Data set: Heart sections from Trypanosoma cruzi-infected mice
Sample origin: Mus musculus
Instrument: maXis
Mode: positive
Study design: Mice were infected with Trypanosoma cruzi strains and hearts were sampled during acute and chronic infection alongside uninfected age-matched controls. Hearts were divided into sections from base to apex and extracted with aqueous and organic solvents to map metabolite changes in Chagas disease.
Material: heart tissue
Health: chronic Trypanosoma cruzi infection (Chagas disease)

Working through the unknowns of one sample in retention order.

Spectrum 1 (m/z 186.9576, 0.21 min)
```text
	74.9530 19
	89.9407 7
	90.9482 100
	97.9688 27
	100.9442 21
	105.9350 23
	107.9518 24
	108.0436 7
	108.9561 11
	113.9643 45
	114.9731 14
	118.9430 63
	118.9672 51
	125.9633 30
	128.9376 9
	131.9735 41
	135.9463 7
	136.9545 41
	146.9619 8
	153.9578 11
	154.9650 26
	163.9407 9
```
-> Likely inorganic or metal-containing ion.

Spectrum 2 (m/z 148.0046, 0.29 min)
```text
	82.0680 3
	84.0444 100 C4H6NO+
	84.0807 32
	85.0451 4
	85.0645 3
	85.0806 4
	86.9944 2
	91.0613 3
	101.0183 3
	101.0803 3
	102.0560 6
	103.0167 2
	105.0048 3
	119.0318 3
	120.0320 4
	120.9791 3
	121.0347 2
	121.9974 2
	130.0494 17
	137.0410 25
	148.0015 4
```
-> Likely Homocysteic acid, NC(CCS(=O)(=O)O)C(=O)O (C4H9NO5S, [M+H-2H2O]+). This scan alone may not settle the call.
Candidates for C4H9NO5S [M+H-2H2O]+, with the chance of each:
- Homocysteic acid, NC(CCS(=O)(=O)O)C(=O)O 0.82
- not listed 0.18

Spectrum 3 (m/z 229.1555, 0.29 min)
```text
	88.0285 1
	96.0809 12 C6H10N+
	96.1172 1
	97.0844 1
	98.0600 3 C5H8NO+
	114.0554 4 C5H8NO2+
	116.0708 3 C5H10NO2+
	118.0345 1
	124.0756 1
	126.0926 2 C7H12NO+
	142.0865 51 C7H12NO2+
	143.0920 2
	163.9951 1
	166.0023 1
	169.9830 1
	170.0834 2 C8H12NO3+
	176.9809 1
	181.9963 3
	184.0106 3
	186.0108 1
	199.9920 1
	229.1553 100 C11H21N2O3+ (precursor)
```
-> Tentatively Tmap, CC(C(=O)N1CCCC1C(=O)[O-])[N+](C)(C)C (C11H21N2O3, [M]+).
Candidates, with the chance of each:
- Tmap, CC(C(=O)N1CCCC1C(=O)[O-])[N+](C)(C)C as [M]+ 0.67
- C[N+](C)(C)CCC(=O)N1CCCC1C(=O)O as [M]+ (in silico) 0.03
- not listed 0.30

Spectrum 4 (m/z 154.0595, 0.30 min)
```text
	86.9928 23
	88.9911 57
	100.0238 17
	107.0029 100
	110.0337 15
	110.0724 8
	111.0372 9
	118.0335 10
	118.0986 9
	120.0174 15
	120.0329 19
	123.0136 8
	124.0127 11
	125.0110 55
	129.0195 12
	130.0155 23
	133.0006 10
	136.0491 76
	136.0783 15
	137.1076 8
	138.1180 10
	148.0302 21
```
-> Composition C6H8N3O2+; not identified further. This scan alone may not settle the call. Some main peaks are unassigned, so the spectrum may be mixed.

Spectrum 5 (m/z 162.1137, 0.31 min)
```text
	84.0094 1
	84.0443 2 C4H6NO+
	85.0285 28 C4H5O2+
	102.0916 30 C5H12NO+
	103.0395 38 C4H7O3+
	103.0963 1
	104.0422 2
	104.9987 2
	119.0300 2
	121.0342 8
	123.0157 3
	125.0105 2
	131.0186 2
	133.0337 1
	135.0380 1
	137.0433 2
	138.0471 1
	139.0612 1
	151.0469 4
	153.0089 1
	155.0176 1
	162.1138 100 C7H16NO3+ (precursor)
```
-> Composition C7H16NO3+; not identified further. This scan alone may not settle the call.

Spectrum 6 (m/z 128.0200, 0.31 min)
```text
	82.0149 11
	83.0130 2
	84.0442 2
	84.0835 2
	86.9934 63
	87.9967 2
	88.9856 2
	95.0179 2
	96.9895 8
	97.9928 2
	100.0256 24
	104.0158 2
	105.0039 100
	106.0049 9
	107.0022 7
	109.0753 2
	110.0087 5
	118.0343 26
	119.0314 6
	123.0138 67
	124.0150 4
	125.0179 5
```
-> Reads as magnesium adduct ion (MgC3H6NO3+). This scan alone may not settle the call.

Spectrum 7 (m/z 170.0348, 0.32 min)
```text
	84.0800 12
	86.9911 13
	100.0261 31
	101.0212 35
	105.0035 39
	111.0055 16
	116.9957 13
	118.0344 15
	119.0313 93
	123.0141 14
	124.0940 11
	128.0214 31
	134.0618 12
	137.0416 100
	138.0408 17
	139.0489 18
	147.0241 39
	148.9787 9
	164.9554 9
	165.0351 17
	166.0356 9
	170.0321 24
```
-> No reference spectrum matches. No confident formula.

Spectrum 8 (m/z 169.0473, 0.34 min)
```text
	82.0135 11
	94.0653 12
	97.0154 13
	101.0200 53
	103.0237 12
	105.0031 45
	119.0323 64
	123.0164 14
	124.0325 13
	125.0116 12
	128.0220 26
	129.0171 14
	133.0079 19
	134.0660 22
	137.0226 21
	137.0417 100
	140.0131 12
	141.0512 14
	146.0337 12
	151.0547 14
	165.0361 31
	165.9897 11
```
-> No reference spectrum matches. No confident formula. Losses from the precursor: CH4O to 137.0226.

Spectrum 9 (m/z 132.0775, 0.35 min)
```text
	80.9952 1
	86.0982 3
	86.9920 9
	87.0551 16 C3H7N2O+
	87.0790 6
	88.0796 1
	90.0548 100 C3H8NO2+
	102.0899 1
	105.0029 7
	114.0672 7 C4H8N3O+
	115.0514 3
	123.0126 2
	125.0116 1
	132.0775 59 C4H10N3O2+ (precursor)
```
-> Likely Creatine, CN(CC(=O)O)C(=N)N (C4H9N3O2, [M+H]+). Class: Carboxylic acids and derivatives.
Candidates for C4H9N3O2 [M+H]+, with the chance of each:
- Creatine, CN(CC(=O)O)C(=N)N 0.85
- not listed 0.15

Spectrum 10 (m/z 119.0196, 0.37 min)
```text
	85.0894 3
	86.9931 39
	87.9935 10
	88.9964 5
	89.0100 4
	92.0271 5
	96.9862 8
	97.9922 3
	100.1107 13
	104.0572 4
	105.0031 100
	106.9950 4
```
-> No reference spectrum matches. No confident formula. Losses from the precursor: CH4O to 86.9931.

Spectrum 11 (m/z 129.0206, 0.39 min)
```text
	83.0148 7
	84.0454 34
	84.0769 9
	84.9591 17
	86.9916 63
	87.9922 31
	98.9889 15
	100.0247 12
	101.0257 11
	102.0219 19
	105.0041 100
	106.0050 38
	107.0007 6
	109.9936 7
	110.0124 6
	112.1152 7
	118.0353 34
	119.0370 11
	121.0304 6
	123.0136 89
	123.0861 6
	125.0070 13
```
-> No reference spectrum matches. No confident formula. Losses from the precursor: CO to 101.0257. Small ions: 83.0148 C4H3O2+.

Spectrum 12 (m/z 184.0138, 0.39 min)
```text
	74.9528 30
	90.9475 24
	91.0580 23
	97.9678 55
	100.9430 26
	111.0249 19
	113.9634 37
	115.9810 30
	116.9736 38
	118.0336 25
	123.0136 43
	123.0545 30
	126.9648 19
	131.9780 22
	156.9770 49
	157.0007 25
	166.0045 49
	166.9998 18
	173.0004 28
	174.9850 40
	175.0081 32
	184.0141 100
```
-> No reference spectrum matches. No confident formula. Losses from the precursor: H2O to 166.0045.

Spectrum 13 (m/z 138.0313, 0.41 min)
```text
	82.0406 34 C3H4N3+
	94.0405 20 C4H4N3+
	102.0228 13
	105.0006 19
	106.0307 16
	110.0365 100 C4H4N3O+
	111.0461 17
	119.0384 31
	120.0396 17
	121.0263 12
	125.0024 13
	138.0291 10 C5H4N3O2+ (precursor)
```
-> Best ion formula, uncertain: C5H4N3O2+. This scan alone may not settle the call.

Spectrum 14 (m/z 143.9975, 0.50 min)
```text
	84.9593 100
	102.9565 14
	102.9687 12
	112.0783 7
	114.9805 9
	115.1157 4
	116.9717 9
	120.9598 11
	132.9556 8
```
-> Likely inorganic or metal-containing ion. This scan alone may not settle the call.

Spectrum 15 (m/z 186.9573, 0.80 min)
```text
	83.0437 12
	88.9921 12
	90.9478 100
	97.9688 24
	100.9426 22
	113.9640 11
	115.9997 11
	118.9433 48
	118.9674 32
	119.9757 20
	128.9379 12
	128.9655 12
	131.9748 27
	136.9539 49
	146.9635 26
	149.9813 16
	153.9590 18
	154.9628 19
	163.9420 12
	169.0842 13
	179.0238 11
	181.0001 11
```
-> Likely inorganic or metal-containing ion. This scan alone may not settle the call.

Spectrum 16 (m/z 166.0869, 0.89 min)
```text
	79.0543 22 C6H7+ from *c1ccccc1
	80.9457 6
	84.9601 27
	91.0529 7 C7H7+ benzyl/tropylium
	93.0694 9 C7H9+ from *Cc1ccccc1
	94.0655 6 C6H8N+
	97.0664 3
	102.9704 18
	103.0545 59 C8H7+
	104.0550 8
	105.0413 8
	105.0572 4
	107.0438 7
	120.0811 100 C8H10N+ phenylalanine immonium
	120.9610 5
	120.9806 13
	121.0856 5
	128.9869 3
	136.9489 4
	138.9895 12
	143.9646 4
	148.9924 4
```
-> Likely Phenylalanine, NC(Cc1ccccc1)C(=O)O (C9H11NO2, [M+H]+). Class: Carboxylic acids and derivatives. This scan alone may not settle the call.
Candidates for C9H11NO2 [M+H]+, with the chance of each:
- Phenylalanine, NC(Cc1ccccc1)C(=O)O 0.85
- not listed 0.15

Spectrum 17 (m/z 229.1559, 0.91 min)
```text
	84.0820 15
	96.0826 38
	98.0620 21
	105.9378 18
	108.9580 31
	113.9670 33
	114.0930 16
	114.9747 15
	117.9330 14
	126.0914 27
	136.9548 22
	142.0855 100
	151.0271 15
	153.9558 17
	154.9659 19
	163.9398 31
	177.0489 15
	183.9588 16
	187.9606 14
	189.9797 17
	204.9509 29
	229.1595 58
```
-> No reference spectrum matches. No confident formula. Small ions: 114.0930 C6H12NO+, 98.0620 C5H8NO+, 96.0826 C6H10N+, 84.0820 C5H10N+.

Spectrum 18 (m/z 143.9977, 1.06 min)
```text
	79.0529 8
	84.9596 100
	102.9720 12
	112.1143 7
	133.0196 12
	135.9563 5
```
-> Likely inorganic or metal-containing ion.

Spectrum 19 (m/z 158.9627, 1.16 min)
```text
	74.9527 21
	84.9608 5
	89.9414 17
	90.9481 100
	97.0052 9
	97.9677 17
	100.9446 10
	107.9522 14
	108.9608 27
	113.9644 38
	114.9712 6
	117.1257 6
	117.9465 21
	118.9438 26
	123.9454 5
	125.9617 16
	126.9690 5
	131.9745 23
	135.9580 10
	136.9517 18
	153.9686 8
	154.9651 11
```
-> Likely inorganic or metal-containing ion.

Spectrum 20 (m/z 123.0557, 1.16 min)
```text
	78.0377 3
	80.0497 65 C5H6N+
	81.0392 1
	83.0601 3
	95.0612 3 C5H7N2+
	96.0461 12 C5H6NO+
	105.0403 2
	106.0341 3
	106.0751 3
	123.0559 100 C6H7N2O+ (precursor)
```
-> Likely Nicotinamide, NC(=O)c1cccnc1 (C6H6N2O, [M+H]+). Class: Pyridines and derivatives. This scan alone may not settle the call.
Candidates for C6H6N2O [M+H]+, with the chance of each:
- Nicotinamide, NC(=O)c1cccnc1 0.82
- not listed 0.18

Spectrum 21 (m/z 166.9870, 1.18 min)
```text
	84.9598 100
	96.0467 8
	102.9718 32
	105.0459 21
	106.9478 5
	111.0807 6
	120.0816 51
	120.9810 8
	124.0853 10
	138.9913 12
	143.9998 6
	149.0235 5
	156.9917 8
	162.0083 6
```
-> Likely inorganic or metal-containing ion.

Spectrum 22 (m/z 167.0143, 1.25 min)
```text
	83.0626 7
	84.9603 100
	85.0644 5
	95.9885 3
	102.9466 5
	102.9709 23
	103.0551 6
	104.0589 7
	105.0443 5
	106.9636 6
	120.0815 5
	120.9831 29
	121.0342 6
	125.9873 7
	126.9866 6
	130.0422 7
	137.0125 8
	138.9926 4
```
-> Likely inorganic or metal-containing ion.
